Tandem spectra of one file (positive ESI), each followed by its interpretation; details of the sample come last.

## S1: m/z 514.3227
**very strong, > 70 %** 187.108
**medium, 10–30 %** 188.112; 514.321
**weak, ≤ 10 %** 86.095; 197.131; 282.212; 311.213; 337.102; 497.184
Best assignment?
Likely formula C24H43N5O7 ([M+H]+, ion C24H44N5O7+). Retention time: 2.7 min.
Peaks:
  187.108 C8H15N2O3+
  197.131 C15H17+
  282.212 C10H28N5O4+
  514.321 precursor

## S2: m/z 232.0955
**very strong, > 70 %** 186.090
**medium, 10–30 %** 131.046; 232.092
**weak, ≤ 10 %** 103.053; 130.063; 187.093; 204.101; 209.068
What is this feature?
Ion formula probably C13H14NO3+. Retention time: 2.7 min.
Peaks:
  103.053 C8H7+ (loss of C5H7NO3)
  186.090 C12H12NO+ (loss of CH2O2)
  204.101 C12H14NO2+ (loss of CO)

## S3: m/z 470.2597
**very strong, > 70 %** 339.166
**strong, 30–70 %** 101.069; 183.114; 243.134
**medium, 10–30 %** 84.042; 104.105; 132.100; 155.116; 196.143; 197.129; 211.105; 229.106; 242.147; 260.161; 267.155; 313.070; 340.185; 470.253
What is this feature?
Small ions: 104.105 C5H14NO+, 101.069 C4H9N2O+. Retention time: 2.8 min.

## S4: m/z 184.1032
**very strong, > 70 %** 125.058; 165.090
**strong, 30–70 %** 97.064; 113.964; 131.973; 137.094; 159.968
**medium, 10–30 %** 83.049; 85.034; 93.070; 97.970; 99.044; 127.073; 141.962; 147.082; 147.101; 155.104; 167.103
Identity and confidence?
Ion formula probably C10H15O3+. The selected precursor is its M+1 isotope peak. Retention time: 1.6 min.

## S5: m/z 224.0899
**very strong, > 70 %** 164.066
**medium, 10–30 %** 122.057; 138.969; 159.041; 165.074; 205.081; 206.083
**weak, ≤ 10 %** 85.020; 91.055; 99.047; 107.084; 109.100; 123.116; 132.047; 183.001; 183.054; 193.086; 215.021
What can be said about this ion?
The ion is C11H14NO4+. A better scan would help confirm this. Some main peaks are unassigned, so the spectrum may be mixed. Retention time: 2.1 min.

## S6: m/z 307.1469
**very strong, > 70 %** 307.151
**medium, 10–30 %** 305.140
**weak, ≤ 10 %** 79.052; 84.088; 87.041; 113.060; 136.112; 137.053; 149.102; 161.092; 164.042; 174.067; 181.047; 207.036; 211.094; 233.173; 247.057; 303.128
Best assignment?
Small ions: 113.060 C6H9O2+. Retention time: 3.0 min.

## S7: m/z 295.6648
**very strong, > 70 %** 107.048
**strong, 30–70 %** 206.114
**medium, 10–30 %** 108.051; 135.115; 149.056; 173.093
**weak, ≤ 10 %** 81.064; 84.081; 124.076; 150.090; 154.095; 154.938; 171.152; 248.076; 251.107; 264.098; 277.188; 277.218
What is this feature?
Small ions: 84.081 C5H10N+. Retention time: 3.5 min.

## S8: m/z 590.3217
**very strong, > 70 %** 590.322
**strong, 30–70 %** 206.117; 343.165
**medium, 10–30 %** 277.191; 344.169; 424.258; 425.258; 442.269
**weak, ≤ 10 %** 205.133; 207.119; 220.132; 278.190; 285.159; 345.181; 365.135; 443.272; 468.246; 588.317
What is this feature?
Ion formula probably C34H44N3O6+. Retention time: 3.5 min.
Structure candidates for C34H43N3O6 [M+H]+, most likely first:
  O=C(CCc1ccc(O)cc1)NCCCCN(CCCNC(=O)CCc1ccc(O)cc1)C(=O)CCc1ccc(O)cc1 (in silico): 14%
  other: 86%
Peaks:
  205.133 C12H17N2O+
  206.117 C12H16NO2+
  220.132 C13H18NO2+
  277.191 C16H25N2O2+
  278.190 C20H24N+
  285.159 C17H21N2O2+
  365.135 C22H21O5+
  425.258 C29H33N2O+ (loss of C5H11NO5)
  468.246 C26H34N3O5+ (loss of C8H10O)

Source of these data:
Source: Homo sapiens
Mass spectrometer: maXis
Sample metadata: material: feces
Data set: Danone fermentation study
